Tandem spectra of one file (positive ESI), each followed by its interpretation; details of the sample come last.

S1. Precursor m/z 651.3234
[(86.0965 0.215) "C5H12N+"|(98.0601 0.392) "C5H8NO+"|(126.0550 0.229) "C6H8NO2+"|(164.1071 0.540) "C10H14NO+"|(194.1176 0.829) "C11H16NO2+"|(212.1283 0.647) "C11H18NO3+"|(213.1235 0.277) "C10H17N2O3+"|(230.1388 0.898) "C11H20NO4+"|(261.1596 0.956) "C15H21N2O2+"|(279.1335 0.822) "C14H19N2O4+"|(289.1544 0.214) "C16H21N2O3+"|(291.1699 0.945) "C16H23N2O3+"|(309.1802 1.000) "C16H25N2O4+"|(319.1650 0.210) "C17H23N2O4+"|(376.1870 0.639) "C19H26N3O5+"|(567.2816 0.958)|(597.2924 0.855) "C31H41N4O8+ (3 H2O lost)"|(615.3029 0.466) "C31H43N4O9+ (2 H2O lost)"]
Call: C31H47N4O11+; most likely C31H46N4O11 as [M+H]+. No structure assigned. Estimated probability 0.81. Retention 2.3 min.

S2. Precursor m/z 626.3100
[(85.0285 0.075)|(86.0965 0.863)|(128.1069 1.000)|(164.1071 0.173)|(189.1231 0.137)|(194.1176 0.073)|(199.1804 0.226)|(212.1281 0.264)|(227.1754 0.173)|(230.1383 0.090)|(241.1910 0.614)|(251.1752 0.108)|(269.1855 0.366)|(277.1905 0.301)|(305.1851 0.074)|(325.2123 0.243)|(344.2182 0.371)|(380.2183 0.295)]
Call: By mass alone: 86.0965 C5H12N+, 85.0285 C4H5O2+. No confident formula. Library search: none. Retention 2.4 min.

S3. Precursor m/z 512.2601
[(86.0965 0.310) "C5H12N+"|(120.0808 0.187) "C8H10N+"|(122.0600 0.370) "C7H8NO+"|(152.0706 0.165) "C8H10NO2+"|(164.1072 0.177) "C10H14NO+"|(188.0916 0.193) "C8H14NO4+"|(230.1390 0.202) "C11H20NO4+"|(235.1441 0.678) "C13H19N2O2+"|(263.1387 0.371) "C14H19N2O3+"|(265.1546 0.189) "C14H21N2O3+"|(269.1280 0.720) "C16H17N2O2+"|(275.1385 0.177) "C15H19N2O3+"|(297.1230 0.325)|(315.1333 0.293) "C14H21NO7+•"|(357.1809 0.166) "C17H27NO7+•"|(428.2182 1.000) "C23H30N3O5+ (CH8O4 lost)"|(440.2176 0.187) "C24H30N3O5+ (H8O4 lost)"|(458.2285 0.236) "C24H32N3O6+ (3 H2O lost)"]
Call: Ion formula probably C24H38N3O9+. A better scan would help confirm this. Estimated probability 0.70. Retention 2.4 min.

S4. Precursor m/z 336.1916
[(75.0555 0.130) "C2H7N2O+"|(86.0965 0.287) "C5H12N+"|(120.0808 0.293) "C8H10N+"|(143.1179 1.000) "C7H15N2O+ (C10H11NO3 lost)"|(166.0863 0.256) "C9H12NO2+ (C8H14N2O2 lost)"|(171.1128 0.143) "C8H15N2O2+ (C9H11NO2 lost)"]
Call: [M+H]+ of C17H25N3O4; a weak lead is Gly-Leu-Phe, CC(C)CC(NC(=O)CN)C(=O)NC(Cc1ccccc1)C(=O)O or something close to it. Estimated probability 0.52. Retention 2.5 min.
Chance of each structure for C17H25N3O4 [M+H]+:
- Gly-Ile-Phe, CCC(C)C(NC(=O)CN)C(=O)NC(Cc1ccccc1)C(=O)O (0.22)
- Gly-Leu-Phe, CC(C)CC(NC(=O)CN)C(=O)NC(Cc1ccccc1)C(=O)O (0.19)
- something else (0.59)

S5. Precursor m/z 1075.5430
[(164.1071 0.270) "C10H14NO+"|(194.1175 0.182) "C11H16NO2+"|(212.1281 0.164) "C11H18NO3+"|(230.1388 0.633)|(243.1129 0.064) "C14H15N2O2+"|(248.1491 0.062)|(261.1595 0.332) "C15H21N2O2+"|(263.1387 0.253) "C14H19N2O3+"|(289.1541 0.063) "C16H21N2O3+"|(291.1705 0.132) "C16H23N2O3+"|(309.1805 0.190)|(376.2231 0.102) "C20H30N3O4+"|(389.1718 0.063)|(454.2337 1.000) "C25H32N3O5+"|(484.2446 0.231) "C26H34N3O6+"|(502.2549 0.946)|(520.2652 0.290)|(538.2759 0.498)]
Call: C52H79N6O18+; most likely C26H39N3O9 as [2M+H]+. No structure assigned. This ion alone may not settle the call. Estimated probability 0.81. Retention 2.5 min.

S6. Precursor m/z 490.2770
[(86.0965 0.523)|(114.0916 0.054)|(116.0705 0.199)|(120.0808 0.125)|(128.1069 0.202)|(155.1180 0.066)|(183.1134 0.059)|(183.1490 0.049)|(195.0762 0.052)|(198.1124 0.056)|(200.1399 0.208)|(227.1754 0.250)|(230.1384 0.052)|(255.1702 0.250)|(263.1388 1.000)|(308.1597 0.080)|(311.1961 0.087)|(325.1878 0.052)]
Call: By mass alone: 120.0808 C8H10N+, 116.0705 C5H10NO2+, 86.0965 C5H12N+. No confident formula. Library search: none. Retention 2.6 min.

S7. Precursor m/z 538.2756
[(86.0965 0.096) "C5H12N+"|(152.0707 0.063) "C8H10NO2+"|(164.1070 0.316) "C10H14NO+"|(194.1174 0.209) "C11H16NO2+"|(212.1281 0.294) "C11H18NO3+"|(230.1386 0.731) "C11H20NO4+"|(243.1126 0.062) "C14H15N2O2+"|(248.1495 0.068) "C11H22NO5+"|(261.1593 0.345) "C15H21N2O2+"|(263.1387 0.288) "C14H19N2O3+"|(289.1536 0.062) "C16H21N2O3+"|(291.1698 0.108) "C16H23N2O3+"|(309.1801 0.213) "C16H25N2O4+"|(376.2232 0.107) "C20H30N3O4+ (C6H10O5 lost)"|(454.2336 1.000) "C25H32N3O5+ (CH8O4 lost)"|(484.2441 0.243) "C26H34N3O6+ (3 H2O lost)"|(502.2546 0.654) "C26H36N3O7+ (2 H2O lost)"|(520.2643 0.100) "C26H38N3O8+ (H2O lost)"]
Call: C26H40N3O9+; most likely C26H39N3O9 as [M+H]+. No structure assigned. Class: Carboxylic acids and derivatives. Estimated probability 0.87. Retention 2.6 min.
Chance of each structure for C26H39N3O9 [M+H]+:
- CC(C)CC(NCC(=O)C(O)C(O)C(O)CO)C(=O)N1CCCC1C(=O)NC(Cc1ccccc1)C(=O)O (in silico) (0.11)
- CCC(C)C(NCC(=O)C(O)C(O)C(O)CO)C(=O)N1CCCC1C(=O)NC(Cc1ccccc1)C(=O)O (in silico) (0.05)
- something else (0.84)

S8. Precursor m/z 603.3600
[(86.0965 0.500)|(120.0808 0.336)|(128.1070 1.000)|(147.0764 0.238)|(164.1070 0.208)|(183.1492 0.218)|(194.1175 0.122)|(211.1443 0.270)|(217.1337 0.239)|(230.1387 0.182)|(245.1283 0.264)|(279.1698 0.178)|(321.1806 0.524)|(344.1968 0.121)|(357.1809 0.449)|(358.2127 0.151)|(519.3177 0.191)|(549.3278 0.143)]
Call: Neutral losses: 3 H2O to 549.3278. By mass alone: 120.0808 C8H10N+, 86.0965 C5H12N+. No confident formula. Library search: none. Retention 2.6 min.

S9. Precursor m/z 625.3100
[(86.0965 0.077) "C5H12N+"|(116.0706 0.058) "C5H10NO2+"|(120.0807 0.047) "C8H10N+"|(173.1284 0.041) "C8H17N2O2+"|(204.0869 0.089) "C8H14NO5+"|(251.1388 0.256) "C13H19N2O3+"|(263.1388 1.000) "C14H19N2O3+"|(279.1335 0.118) "C14H19N2O4+"|(281.1491 0.250) "C14H21N2O4+"|(299.1594 0.134) "C14H23N2O5+"|(309.1436 0.140) "C15H21N2O5+"|(317.1703 0.125) "C14H25N2O6+"]
Call: C29H45N4O11+; most likely C29H44N4O11 as [M+H]+. No structure assigned. Estimated probability 0.89. Retention 2.6 min.
Chance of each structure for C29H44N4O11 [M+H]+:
- CCC(C)C(NC(=O)C(CO)NCC(=O)C(O)C(O)C(O)CO)C(=O)NC(Cc1ccccc1)C(=O)N1CCCC1C(=O)O (in silico) (0.07)
- CC(C)CC(NC(=O)C(CO)NCC(=O)C(O)C(O)C(O)CO)C(=O)NC(Cc1ccccc1)C(=O)N1CCCC1C(=O)O (in silico) (0.05)
- something else (0.88)

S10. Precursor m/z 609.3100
[(86.0965 0.062) "C5H12N+"|(99.0553 0.049) "C4H7N2O+"|(122.0600 0.050) "C7H8NO+"|(152.0707 0.063) "C8H10NO2+"|(188.0918 0.202) "C8H14NO4+"|(212.1281 0.050) "C11H18NO3+"|(235.1442 0.262) "C13H19N2O2+"|(237.1600 0.057) "C13H21N2O2+"|(263.1388 1.000) "C14H19N2O3+"|(265.1544 0.270) "C14H21N2O3+"|(275.1385 0.047) "C15H19N2O3+"|(283.1648 0.184) "C14H23N2O4+"|(293.1490 0.190) "C15H21N2O4+"|(301.1753 0.077) "C14H25N2O5+"|(311.1599 0.051) "C15H23N2O5+"|(525.2706 0.053)|(555.2819 0.041) "C29H39N4O7+ (3 H2O lost)"]
Call: C29H45N4O10+; most likely C29H44N4O10 as [M+H]+. No structure assigned. Estimated probability 0.80. Retention 2.7 min.

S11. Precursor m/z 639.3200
[(86.0965 0.133) "C5H12N+"|(183.1492 0.098) "C10H19N2O+"|(200.0916 0.072) "C9H14NO4+"|(211.1442 0.104) "C11H19N2O2+"|(218.1027 0.063) "C9H16NO5+"|(251.1384 0.078) "C13H19N2O3+"|(263.1388 1.000) "C14H19N2O3+"|(265.1544 0.150) "C14H21N2O3+"|(279.1339 0.091) "C14H19N2O4+"|(293.1487 0.104) "C15H21N2O4+"|(295.1643 0.178) "C15H23N2O4+"|(298.1757 0.078) "C14H24N3O4+"|(313.1750 0.120) "C15H25N2O5+"|(323.1602 0.103) "C16H23N2O5+"|(331.1861 0.092) "C15H27N2O6+"|(477.3039 0.077)|(519.3150 0.119)|(555.2814 0.056)]
Call: C30H47N4O11+; most likely C30H46N4O11 as [M+H]+. No structure assigned. Class: Carboxylic acids and derivatives. Estimated probability 0.89. Retention 2.7 min.
Chance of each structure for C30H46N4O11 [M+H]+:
- CC(C)CC(NC(=O)C(NCC(=O)C(O)C(O)C(O)CO)C(C)O)C(=O)NC(Cc1ccccc1)C(=O)N1CCCC1C(=O)O (in silico) (0.18)
- something else (0.82)

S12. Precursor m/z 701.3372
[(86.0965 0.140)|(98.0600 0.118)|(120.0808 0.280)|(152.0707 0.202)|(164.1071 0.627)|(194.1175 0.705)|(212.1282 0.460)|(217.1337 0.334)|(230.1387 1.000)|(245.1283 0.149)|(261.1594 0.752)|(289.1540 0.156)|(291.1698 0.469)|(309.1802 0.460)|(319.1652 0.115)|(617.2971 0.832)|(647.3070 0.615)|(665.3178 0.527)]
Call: Neutral losses: 2 H2O to 665.3178, 3 H2O to 647.3070. Formula candidates: C41H47F2N2O6+ (score 0.85, explains 100%); C35H49N4O11+ (score 0.10, explains 100%). If right, neutral C41H46F2N2O6, [M+H]+. If C41H47F2N2O6+: fragments: 665.3178 C41H43F2N2O4+, 647.3070 C41H41F2N2O3+, 230.1387 C11H20NO4+, 98.0600 C5H8NO+, 86.0965 C5H12N+. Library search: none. Retention 2.7 min.

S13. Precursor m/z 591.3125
[(86.0965 0.208) "C5H12N+"|(105.0658 0.158) "C3H9N2O2+"|(120.0807 0.056) "C8H10N+"|(181.0609 0.091) "C8H9N2O3+"|(198.0867 0.053) "C8H12N3O3+"|(199.0714 0.062)|(216.0980 0.476) "C8H14N3O4+"|(263.1387 1.000) "C14H19N2O3+"|(311.1706 0.054)|(329.1812 0.135) "C14H25N4O5+"|(376.2228 0.084) "C20H30N3O4+"]
Call: C28H43N6O8+; most likely C28H42N6O8 as [M+H]+. No structure assigned. A better scan would help confirm this. Estimated probability 0.81. Retention 2.7 min.

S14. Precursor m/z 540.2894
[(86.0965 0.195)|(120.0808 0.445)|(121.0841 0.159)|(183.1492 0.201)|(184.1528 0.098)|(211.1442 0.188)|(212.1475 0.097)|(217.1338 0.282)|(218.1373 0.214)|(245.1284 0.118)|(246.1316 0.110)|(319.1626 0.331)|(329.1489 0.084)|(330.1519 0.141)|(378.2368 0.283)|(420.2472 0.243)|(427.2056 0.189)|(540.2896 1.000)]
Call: Neutral losses: C6H10O5 to 378.2368. By mass alone: 120.0808 C8H10N+, 86.0965 C5H12N+. No confident formula. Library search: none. Retention 2.7 min.

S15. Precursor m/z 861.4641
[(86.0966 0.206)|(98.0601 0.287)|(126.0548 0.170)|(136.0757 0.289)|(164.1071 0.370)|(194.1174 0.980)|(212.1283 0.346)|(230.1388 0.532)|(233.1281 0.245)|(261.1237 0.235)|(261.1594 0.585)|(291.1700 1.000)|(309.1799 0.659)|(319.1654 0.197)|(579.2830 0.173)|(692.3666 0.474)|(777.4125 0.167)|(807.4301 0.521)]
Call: Neutral losses: 3 H2O to 807.4301. By mass alone: 86.0966 C5H12N+. No confident formula. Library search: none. Retention 2.7 min.

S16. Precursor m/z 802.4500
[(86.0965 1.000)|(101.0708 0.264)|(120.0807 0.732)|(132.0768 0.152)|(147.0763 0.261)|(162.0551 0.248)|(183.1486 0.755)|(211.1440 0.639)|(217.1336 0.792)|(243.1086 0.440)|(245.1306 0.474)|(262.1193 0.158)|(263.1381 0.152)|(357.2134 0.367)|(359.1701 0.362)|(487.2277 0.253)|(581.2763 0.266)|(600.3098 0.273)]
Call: By mass alone: 120.0807 C8H10N+, 101.0708 C4H9N2O+, 86.0965 C5H12N+. No confident formula. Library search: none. Retention 2.8 min.

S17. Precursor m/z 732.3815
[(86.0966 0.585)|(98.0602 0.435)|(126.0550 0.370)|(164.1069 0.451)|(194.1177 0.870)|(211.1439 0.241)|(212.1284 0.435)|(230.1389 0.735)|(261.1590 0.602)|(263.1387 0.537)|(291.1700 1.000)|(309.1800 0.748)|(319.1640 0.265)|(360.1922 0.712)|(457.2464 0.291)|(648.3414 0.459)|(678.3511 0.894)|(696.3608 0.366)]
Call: Neutral losses: 2 H2O to 696.3608, 3 H2O to 678.3511. By mass alone: 86.0966 C5H12N+. No confident formula. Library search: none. Retention 2.8 min.

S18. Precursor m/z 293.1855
[(86.0965 0.932) "C5H12N+"|(120.0808 1.000) "C8H10N+ (C8H15NO3 lost)"|(146.1175 0.137) "C7H16NO2+ (C9H9NO lost)"|(180.1019 0.944) "C10H14NO2+ (C6H11NO lost)"|(233.1648 0.043) "C14H21N2O+ (C2H4O2 lost)"|(293.1845 0.068) "C16H25N2O3+ (precursor)"]
Call: [M+H]+ of C16H24N2O3; probably COC(=O)C(Cc1ccccc1)NC(=O)C(N)CC(C)C or a near isomer. Class: Carboxylic acids and derivatives. Estimated probability 0.70. Retention 2.8 min.
Chance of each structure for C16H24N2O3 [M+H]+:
- COC(=O)C(Cc1ccccc1)NC(=O)C(N)CC(C)C (0.70)
- something else (0.30)

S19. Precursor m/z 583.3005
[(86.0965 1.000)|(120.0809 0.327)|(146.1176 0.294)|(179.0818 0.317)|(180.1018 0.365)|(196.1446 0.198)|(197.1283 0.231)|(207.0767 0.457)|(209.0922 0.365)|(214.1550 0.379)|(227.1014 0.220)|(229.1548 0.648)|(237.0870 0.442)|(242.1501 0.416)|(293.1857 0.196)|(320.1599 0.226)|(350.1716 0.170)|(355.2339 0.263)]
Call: By mass alone: 120.0809 C8H10N+, 86.0965 C5H12N+. No confident formula. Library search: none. Retention 2.9 min.

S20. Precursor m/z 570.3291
[(86.0965 0.402) "C5H12N+"|(98.0602 0.164) "C5H8NO+"|(120.0805 0.090) "C8H10N+"|(126.0551 0.203) "C6H8NO2+"|(136.0754 0.058) "C8H10NO+"|(146.0601 0.043) "C9H8NO+"|(167.1174 0.040) "C9H15N2O+"|(183.1492 0.384) "C10H19N2O+"|(195.1126 0.128) "C10H15N2O2+"|(211.1442 0.325) "C11H19N2O2+"|(213.1234 0.102) "C10H17N2O3+"|(229.1555 0.096) "C11H21N2O3+"|(247.1106 0.059)|(263.1388 0.616) "C14H19N2O3+"|(308.1958 0.098) "C16H26N3O3+"|(360.1920 1.000) "C19H26N3O4+"|(457.2443 0.309) "C24H33N4O5+ (C6H11NO lost)"|(570.3328 0.205) "C30H44N5O6+ (precursor)"]
Call: C30H44N5O6+; most likely C30H43N5O6 as [M+H]+. No structure assigned. Class: Polypeptides. Estimated probability 0.89. Retention 2.9 min.
Chance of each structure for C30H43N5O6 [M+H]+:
- CC(C)CC(N)C(=O)N1CCCC1C(=O)N1CCCC1C(=O)N1CCCC1C(=O)NC(Cc1ccccc1)C(=O)O (0.30)
- CCC(C)C(N)C(=O)N1CCCC1C(=O)N1CCCC1C(=O)N1CCCC1C(=O)NC(Cc1ccccc1)C(=O)O (in silico) (0.07)
- something else (0.63)

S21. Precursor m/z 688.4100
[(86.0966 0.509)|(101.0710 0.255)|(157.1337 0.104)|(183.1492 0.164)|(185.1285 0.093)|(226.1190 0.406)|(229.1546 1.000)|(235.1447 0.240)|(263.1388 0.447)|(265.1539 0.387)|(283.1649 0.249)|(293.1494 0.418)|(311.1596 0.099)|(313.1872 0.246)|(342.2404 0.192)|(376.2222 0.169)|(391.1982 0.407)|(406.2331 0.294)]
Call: By mass alone: 101.0710 C4H9N2O+, 86.0966 C5H12N+. No confident formula. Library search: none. Retention 3.0 min.

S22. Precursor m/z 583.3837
[(84.0445 0.062) "C4H6NO+"|(86.0965 0.610) "C5H12N+"|(129.0657 0.055) "C5H9N2O2+"|(131.1177 0.063) "C6H15N2O+"|(183.1492 0.129) "C10H19N2O+"|(196.1444 0.200) "C10H18N3O+"|(197.1284 0.267) "C10H17N2O2+"|(211.1441 0.093) "C11H19N2O2+"|(214.1549 0.375) "C10H20N3O2+"|(224.1396 0.166) "C11H18N3O2+"|(225.1235 0.125) "C11H17N2O3+"|(229.1547 1.000) "C11H21N2O3+"|(242.1499 0.583) "C11H20N3O3+"|(292.2016 0.086) "C16H26N3O2+"|(337.2232 0.106)|(338.2066 0.122) "C17H28N3O4+"|(342.2388 0.219) "C17H32N3O4+"|(355.2342 0.550) "C17H31N4O4+"]
Call: C28H51N6O7+; most likely C28H50N6O7 as [M+H]+. No structure assigned. Estimated probability 0.89. Retention 3.0 min.

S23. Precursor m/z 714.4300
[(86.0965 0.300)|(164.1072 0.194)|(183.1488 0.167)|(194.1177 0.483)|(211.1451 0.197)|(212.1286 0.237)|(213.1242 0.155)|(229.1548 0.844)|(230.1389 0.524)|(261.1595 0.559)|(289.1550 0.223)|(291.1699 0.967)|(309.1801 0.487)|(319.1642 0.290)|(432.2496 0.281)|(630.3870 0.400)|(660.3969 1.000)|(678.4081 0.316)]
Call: Neutral losses: 2 H2O to 678.4081, 3 H2O to 660.3969. By mass alone: 86.0965 C5H12N+. No confident formula. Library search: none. Retention 3.0 min.

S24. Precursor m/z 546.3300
[(86.0965 0.240) "C5H12N+"|(143.1180 0.082) "C7H15N2O+"|(145.0284 0.275) "C9H5O2+"|(162.0548 0.051) "C9H8NO2+"|(171.1127 0.125) "C8H15N2O2+"|(177.0547 1.000) "C10H9O3+"|(263.1388 0.642) "C14H19N2O3+"|(321.0970 0.048)|(376.2231 0.044) "C20H30N3O4+ (C8H14N2O2 lost)"|(546.3347 0.046) "C28H44N5O6+ (precursor)"]
Call: C28H44N5O6+; most likely C28H43N5O6 as [M+H]+. No structure assigned. A better scan would help confirm this. Estimated probability 0.79. Retention 3.0 min.

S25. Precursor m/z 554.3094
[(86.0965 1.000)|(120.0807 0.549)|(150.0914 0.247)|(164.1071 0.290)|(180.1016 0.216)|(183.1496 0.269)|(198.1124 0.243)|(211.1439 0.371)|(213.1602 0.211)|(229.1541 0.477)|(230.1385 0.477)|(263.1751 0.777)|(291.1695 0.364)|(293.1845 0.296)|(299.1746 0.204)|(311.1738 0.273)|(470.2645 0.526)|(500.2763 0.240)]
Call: Neutral losses: 3 H2O to 500.2763. By mass alone: 120.0807 C8H10N+, 86.0965 C5H12N+. No confident formula. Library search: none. Retention 3.0 min.

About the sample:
Source: Zea mays
Acquired on: Q-Exactive
Preparation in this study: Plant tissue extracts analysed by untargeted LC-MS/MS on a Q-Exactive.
Treatment: uninoculated control
Material: seed
Time: time point T3
Project: Corn Time Laps II
Keywords: plant microbe interaction, non-targted metabolomics
